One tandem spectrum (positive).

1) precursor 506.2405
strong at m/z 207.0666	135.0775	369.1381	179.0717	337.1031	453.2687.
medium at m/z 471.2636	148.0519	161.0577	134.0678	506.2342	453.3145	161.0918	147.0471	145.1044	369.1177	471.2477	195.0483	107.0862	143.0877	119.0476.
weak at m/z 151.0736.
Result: By mass alone: 161.0918 C6H13N2O3+, 107.0862 C8H11+. No confident formula. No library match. Retention 300 s.

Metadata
Source given for the study: unidentified soil organisms
Mass spectrometer: TripleTOF 5600
Sample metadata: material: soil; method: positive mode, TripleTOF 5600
Dataset: Nitrogen deposition soil samples
Keywords: untargeted soil metabolomics
Accession: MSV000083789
